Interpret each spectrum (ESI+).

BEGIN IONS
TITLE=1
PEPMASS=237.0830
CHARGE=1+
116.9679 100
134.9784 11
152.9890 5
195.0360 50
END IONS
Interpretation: Likely calcium adduct ion: CaC8H21O3S+. (p = 0.93). RT = 1249 s

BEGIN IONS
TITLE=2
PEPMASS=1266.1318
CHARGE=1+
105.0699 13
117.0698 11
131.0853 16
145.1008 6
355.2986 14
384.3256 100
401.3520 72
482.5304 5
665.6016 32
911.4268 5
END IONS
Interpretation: Small ions: 145.1008 C11H13+, 131.0853 C10H11+, 117.0698 C9H9+, 105.0699 C8H9+. RT = 1250 s

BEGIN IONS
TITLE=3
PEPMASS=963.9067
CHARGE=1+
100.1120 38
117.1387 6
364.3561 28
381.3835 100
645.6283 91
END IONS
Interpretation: Small ions: 117.1387 C6H17N2+, 100.1120 C6H14N+. RT = 1250 s

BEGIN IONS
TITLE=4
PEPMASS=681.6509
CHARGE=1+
100.1120 46 C6H14N+
117.1385 9 C6H17N2+
364.3570 23 C24H46NO+
381.3834 100 C24H49N2O+
645.6288 53 C42H81N2O2+ (2 H2O lost)
END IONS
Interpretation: Tentatively CCCCCCC(O)CCCCCCCCCCC(=O)NCCCCCCNC(=O)CCCCCCCCCCC(O)CCCCCC or a related isomer (C42H84N2O4, [M+H]+). (p = 0.51). RT = 1251 s.
Ranked candidates for C42H84N2O4 [M+H]+: CCCCCCC(O)CCCCCCCCCCC(=O)NCCCCCCNC(=O)CCCCCCCCCCC(O)CCCCCC: 51% | not listed: 49%

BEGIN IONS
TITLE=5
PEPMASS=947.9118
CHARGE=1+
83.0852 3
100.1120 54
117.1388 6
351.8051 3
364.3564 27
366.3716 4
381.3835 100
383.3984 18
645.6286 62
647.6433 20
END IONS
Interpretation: Small ions: 117.1388 C6H17N2+, 100.1120 C6H14N+. RT = 1251 s

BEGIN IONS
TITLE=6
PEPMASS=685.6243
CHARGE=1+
105.0698 59 C8H9+
117.0698 10 C9H9+
122.0963 7 C8H12N+
131.0854 12 C10H11+
145.1009 5 C11H13+
355.2993 7 C25H39O+
384.3258 52 C26H42NO+
386.3413 100 C26H44NO+
401.3522 13 C26H45N2O+
403.3677 14 C26H47N2O+
END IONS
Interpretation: Ion formula probably C44H81N2O3+. (p = 0.67). RT = 1253 s.
Ranked candidates for C44H80N2O3 [M+H]+: CCCCCCCCCCCCCCCCCC(=O)NCc1cccc(CNC(=O)CCCCCCCCCCC(O)CCCCCC)c1: 15% | CCCCCCCCCCCCCCCCCC(=O)NCc1ccc(CNC(=O)CCCCCCCCCCC(O)CCCCCC)cc1 (in silico): 4% | not listed: 81%

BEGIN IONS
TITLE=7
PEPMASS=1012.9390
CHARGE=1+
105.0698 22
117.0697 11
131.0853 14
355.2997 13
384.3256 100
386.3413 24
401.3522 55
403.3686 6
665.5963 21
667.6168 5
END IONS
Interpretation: Small ions: 131.0853 C10H11+, 117.0697 C9H9+, 105.0698 C8H9+. RT = 1253 s

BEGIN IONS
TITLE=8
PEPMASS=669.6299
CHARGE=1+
105.0698 74 C8H9+
122.0963 6 C8H12N+
386.3414 100 C26H44NO+
403.3680 4
END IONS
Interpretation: Tentatively CCCCCCCCCCCCCCCCCC(=O)NCc1cccc(CNC(=O)CCCCCCCCCCCCCCCCC)c1 or a related isomer (C44H80N2O2, [M+H]+). (p = 0.62). RT = 1253 s.
Ranked candidates for C44H80N2O2 [M+H]+: CCCCCCCCCCCCCCCCCC(=O)NCc1cccc(CNC(=O)CCCCCCCCCCCCCCCCC)c1: 62% | not listed: 38%

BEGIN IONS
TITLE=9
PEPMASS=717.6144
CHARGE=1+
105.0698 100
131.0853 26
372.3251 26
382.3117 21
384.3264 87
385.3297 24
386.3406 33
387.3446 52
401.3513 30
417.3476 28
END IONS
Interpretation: Small ions: 131.0853 C10H11+, 105.0698 C8H9+. Tentative formulas, best first: C44H81N2O5+, score 0.28. RT = 1254 s

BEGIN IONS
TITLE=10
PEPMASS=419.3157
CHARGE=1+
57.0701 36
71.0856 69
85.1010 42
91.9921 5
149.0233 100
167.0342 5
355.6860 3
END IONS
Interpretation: Tentative formulas, best first: C26H43O4+, score 0.85. Under C26H43O4+: fragments: 167.0342 C8H7O4+, 149.0233 C8H5O3+, 85.1010 C6H13+, 71.0856 C5H11+, 57.0701 C4H9+. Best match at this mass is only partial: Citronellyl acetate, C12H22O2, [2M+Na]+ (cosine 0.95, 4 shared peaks). RT = 1254 s

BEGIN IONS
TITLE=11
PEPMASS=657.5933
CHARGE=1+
105.0699 59 C8H9+
117.0698 7 C9H9+
122.0962 7 C8H12N+
131.0855 13 C10H11+
145.1011 4 C11H13+
355.2988 7 C25H39O+
358.3100 100 C24H40NO+
375.3365 18 C24H43N2O+
384.3256 56 C26H42NO+
401.3528 17 C26H45N2O+
END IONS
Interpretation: Ion formula probably C42H77N2O3+. (p = 0.65). RT = 1254 s

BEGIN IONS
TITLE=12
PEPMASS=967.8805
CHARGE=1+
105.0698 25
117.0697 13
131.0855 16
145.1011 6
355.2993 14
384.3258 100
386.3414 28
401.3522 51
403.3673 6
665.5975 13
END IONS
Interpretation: Small ions: 145.1011 C11H13+, 131.0855 C10H11+, 117.0697 C9H9+, 105.0698 C8H9+. RT = 1255 s

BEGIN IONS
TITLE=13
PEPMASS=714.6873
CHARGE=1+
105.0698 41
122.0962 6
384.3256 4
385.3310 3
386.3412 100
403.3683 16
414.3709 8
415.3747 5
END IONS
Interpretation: Small ions: 122.0962 C8H12N+, 105.0698 C8H9+. Tentative formulas, best first: C46H88N3O2+, score 0.25; C44H93NO3P+, score 0.22. RT = 1255 s

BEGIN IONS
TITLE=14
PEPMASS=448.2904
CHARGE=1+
129.0181 71 C5H5O4+
139.0024 32
157.0133 57 C6H5O5+
185.0803 100 C9H13O4+
253.9911 15
END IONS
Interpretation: Ion formula probably C22H42NO8+. (p = 0.68). RT = 1256 s

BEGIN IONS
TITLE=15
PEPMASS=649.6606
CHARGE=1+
100.1119 66 C6H14N+
117.1387 13 C6H17N2+
150.0829 3
366.3726 28 C24H48NO+
381.8639 3
383.3500 6
383.3987 100 C24H51N2O+
649.6600 14 C42H85N2O2+ (precursor)
END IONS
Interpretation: Tentatively N-[6-(octadecanoylamino)hexyl]octadecanamide, CCCCCCCCCCCCCCCCCC(=O)NCCCCCCNC(=O)CCCCCCCCCCCCCCCCC or a related isomer (C42H84N2O2, [M+H]+). Class: Fatty Acyls. (p = 0.52). RT = 1256 s.
Ranked candidates for C42H84N2O2 [M+H]+: N-[6-(octadecanoylamino)hexyl]octadecanamide, CCCCCCCCCCCCCCCCCC(=O)NCCCCCCNC(=O)CCCCCCCCCCCCCCCCC: 42% | not listed: 58%

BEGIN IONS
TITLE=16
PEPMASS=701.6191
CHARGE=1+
105.0699 18 C8H9+
117.0698 13 C9H9+
122.0965 3
131.0855 14 C10H11+
145.1010 5 C11H13+
355.2987 14 C25H39O+
367.3000 6 C26H39O+
384.3258 100 C26H42NO+
401.3521 46 C26H45N2O+
665.5944 7 C44H77N2O2+ (2 H2O lost)
END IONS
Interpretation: Tentatively CCCCCCC(O)CCCCCCCCCCC(=O)NCc1cccc(CNC(=O)CCCCCCCCCCC(O)CCCCCC)c1 or a related isomer (C44H80N2O4, [M+H]+). (p = 0.54). RT = 1256 s.
Ranked candidates for C44H80N2O4 [M+H]+: CCCCCCC(O)CCCCCCCCCCC(=O)NCc1cccc(CNC(=O)CCCCCCCCCCC(O)CCCCCC)c1: 54% | not listed: 46%

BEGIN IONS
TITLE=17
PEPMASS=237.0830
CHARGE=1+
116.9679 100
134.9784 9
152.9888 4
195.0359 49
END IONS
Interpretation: Likely calcium adduct ion: CaC8H21O3S+. (p = 0.93). RT = 1256 s

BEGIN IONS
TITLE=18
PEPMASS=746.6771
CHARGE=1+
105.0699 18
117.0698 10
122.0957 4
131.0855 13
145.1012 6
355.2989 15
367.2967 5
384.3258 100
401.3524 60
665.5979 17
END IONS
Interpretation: Small ions: 145.1012 C11H13+, 131.0855 C10H11+, 117.0698 C9H9+, 105.0699 C8H9+. Tentative formulas, best first: C46H88N3O4+, score 0.26. RT = 1257 s

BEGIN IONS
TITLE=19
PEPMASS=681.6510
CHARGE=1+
100.1120 39 C6H14N+
117.1386 9 C6H17N2+
364.3566 21 C24H46NO+
381.3834 100 C24H49N2O+
645.6285 51 C42H81N2O2+ (2 H2O lost)
END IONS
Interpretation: Tentatively CCCCCCC(O)CCCCCCCCCCC(=O)NCCCCCCNC(=O)CCCCCCCCCCC(O)CCCCCC or a related isomer (C42H84N2O4, [M+H]+). (p = 0.51). RT = 1258 s.
Ranked candidates for C42H84N2O4 [M+H]+: CCCCCCC(O)CCCCCCCCCCC(=O)NCCCCCCNC(=O)CCCCCCCCCCC(O)CCCCCC: 51% | not listed: 49%

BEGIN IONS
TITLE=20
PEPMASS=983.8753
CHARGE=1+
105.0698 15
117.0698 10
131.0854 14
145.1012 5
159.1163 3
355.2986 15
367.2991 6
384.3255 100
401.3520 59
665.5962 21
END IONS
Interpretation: Small ions: 145.1012 C11H13+, 131.0854 C10H11+, 117.0698 C9H9+, 105.0698 C8H9+. RT = 1258 s

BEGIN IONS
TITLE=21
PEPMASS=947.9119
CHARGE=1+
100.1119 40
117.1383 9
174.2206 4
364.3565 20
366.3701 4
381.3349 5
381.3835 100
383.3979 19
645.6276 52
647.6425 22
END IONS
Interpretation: Small ions: 117.1383 C6H17N2+, 100.1119 C6H14N+. RT = 1258 s

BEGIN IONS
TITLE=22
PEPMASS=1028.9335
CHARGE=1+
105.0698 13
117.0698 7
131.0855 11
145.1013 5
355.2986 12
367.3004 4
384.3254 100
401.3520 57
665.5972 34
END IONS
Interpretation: Small ions: 131.0855 C10H11+, 117.0698 C9H9+, 105.0698 C8H9+. RT = 1259 s

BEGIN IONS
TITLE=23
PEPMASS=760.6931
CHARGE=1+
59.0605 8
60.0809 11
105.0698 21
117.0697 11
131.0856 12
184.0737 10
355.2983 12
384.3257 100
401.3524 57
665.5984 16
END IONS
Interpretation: Small ions: 131.0856 C10H11+, 117.0697 C9H9+, 105.0698 C8H9+, 60.0809 C3H10N+, 59.0605 C2H7N2+. RT = 1259 s

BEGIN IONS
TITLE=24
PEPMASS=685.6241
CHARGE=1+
105.0698 58 C8H9+
117.0700 9 C9H9+
122.0963 7 C8H12N+
131.0854 12 C10H11+
145.1013 4 C11H13+
355.3000 8 C25H39O+
384.3258 52 C26H42NO+
386.3412 100 C26H44NO+
401.3528 15 C26H45N2O+
403.3670 17 C26H47N2O+
END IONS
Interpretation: Ion formula probably C44H81N2O3+. (p = 0.67). RT = 1259 s.
Ranked candidates for C44H80N2O3 [M+H]+: CCCCCCCCCCCCCCCCCC(=O)NCc1cccc(CNC(=O)CCCCCCCCCCC(O)CCCCCC)c1: 15% | CCCCCCCCCCCCCCCCCC(=O)NCc1ccc(CNC(=O)CCCCCCCCCCC(O)CCCCCC)cc1 (in silico): 4% | not listed: 81%

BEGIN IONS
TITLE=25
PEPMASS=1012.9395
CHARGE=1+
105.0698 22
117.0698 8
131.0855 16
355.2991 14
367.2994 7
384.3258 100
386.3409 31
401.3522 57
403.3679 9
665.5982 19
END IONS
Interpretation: Small ions: 131.0855 C10H11+, 117.0698 C9H9+, 105.0698 C8H9+. RT = 1260 s

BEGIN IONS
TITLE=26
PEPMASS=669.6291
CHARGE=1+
105.0698 67 C8H9+
122.0961 6 C8H12N+
386.3412 100 C26H44NO+
403.3662 5 C26H47N2O+
END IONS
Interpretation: Tentatively CCCCCCCCCCCCCCCCCC(=O)NCc1cccc(CNC(=O)CCCCCCCCCCCCCCCCC)c1 or a related isomer (C44H80N2O2, [M+H]+). (p = 0.62). RT = 1260 s.
Ranked candidates for C44H80N2O2 [M+H]+: CCCCCCCCCCCCCCCCCC(=O)NCc1cccc(CNC(=O)CCCCCCCCCCCCCCCCC)c1: 62% | not listed: 38%

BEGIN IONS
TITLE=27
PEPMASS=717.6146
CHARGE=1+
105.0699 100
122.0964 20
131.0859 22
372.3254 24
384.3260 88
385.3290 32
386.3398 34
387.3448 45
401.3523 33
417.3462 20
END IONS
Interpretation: Small ions: 131.0859 C10H11+, 122.0964 C8H12N+, 105.0699 C8H9+. Tentative formulas, best first: C44H81N2O5+, score 0.24. RT = 1260 s

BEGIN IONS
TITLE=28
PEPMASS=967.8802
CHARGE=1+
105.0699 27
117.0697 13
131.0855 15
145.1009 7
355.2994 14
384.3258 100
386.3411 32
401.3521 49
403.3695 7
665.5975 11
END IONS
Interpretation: Small ions: 145.1009 C11H13+, 131.0855 C10H11+, 117.0697 C9H9+, 105.0699 C8H9+. RT = 1262 s

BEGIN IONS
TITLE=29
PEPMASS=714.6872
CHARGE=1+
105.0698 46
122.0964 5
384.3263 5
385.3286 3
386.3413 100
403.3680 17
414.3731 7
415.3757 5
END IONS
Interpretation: Small ions: 122.0964 C8H12N+, 105.0698 C8H9+. Tentative formulas, best first: C46H88N3O2+, score 0.40; C44H93NO3P+, score 0.23. RT = 1262 s

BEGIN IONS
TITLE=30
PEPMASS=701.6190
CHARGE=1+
105.0698 23 C8H9+
117.0698 12 C9H9+
122.0965 4 C8H12N+
131.0854 17 C10H11+
145.1011 6 C11H13+
355.2993 13 C25H39O+
367.3002 5 C26H39O+
384.3254 100 C26H42NO+
401.3520 43 C26H45N2O+
665.5966 9 C44H77N2O2+ (2 H2O lost)
END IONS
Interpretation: Tentatively CCCCCCC(O)CCCCCCCCCCC(=O)NCc1cccc(CNC(=O)CCCCCCCCCCC(O)CCCCCC)c1 or a related isomer (C44H80N2O4, [M+H]+). (p = 0.54). RT = 1263 s.
Ranked candidates for C44H80N2O4 [M+H]+: CCCCCCC(O)CCCCCCCCCCC(=O)NCc1cccc(CNC(=O)CCCCCCCCCCC(O)CCCCCC)c1: 54% | not listed: 46%

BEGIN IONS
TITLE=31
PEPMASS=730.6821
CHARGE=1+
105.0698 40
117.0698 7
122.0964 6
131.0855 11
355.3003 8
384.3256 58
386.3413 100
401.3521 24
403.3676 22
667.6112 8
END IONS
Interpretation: Small ions: 131.0855 C10H11+, 122.0964 C8H12N+, 117.0698 C9H9+, 105.0698 C8H9+. Tentative formulas, best first: C46H88N3O3+, score 0.28. RT = 1263 s

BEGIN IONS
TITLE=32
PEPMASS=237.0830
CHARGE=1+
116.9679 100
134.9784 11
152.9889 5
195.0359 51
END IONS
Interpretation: Likely calcium adduct ion: CaC8H21O3S+. (p = 0.93). RT = 1263 s

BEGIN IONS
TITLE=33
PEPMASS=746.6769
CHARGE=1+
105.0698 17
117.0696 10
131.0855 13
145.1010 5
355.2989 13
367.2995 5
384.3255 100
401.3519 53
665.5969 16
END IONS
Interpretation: Small ions: 131.0855 C10H11+, 117.0696 C9H9+, 105.0698 C8H9+. Tentative formulas, best first: C46H88N3O4+, score 0.26. RT = 1264 s

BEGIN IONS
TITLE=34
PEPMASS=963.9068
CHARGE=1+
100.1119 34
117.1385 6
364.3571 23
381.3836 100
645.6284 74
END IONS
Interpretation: Small ions: 117.1385 C6H17N2+, 100.1119 C6H14N+. RT = 1264 s

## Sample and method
Organism or sample type: Homo sapiens
Acquired on: Thermo Q Exactive Orbitrap
Time: 24 hours
Strain: A549
Method: reversed phase C30, positive mode
Material: lung cancer cells
Genotype: wild type
Run details: chromatography: Reversed phase; Phenomenex Kinetex C18 (150 x 2.1mm,2.6um)
Study: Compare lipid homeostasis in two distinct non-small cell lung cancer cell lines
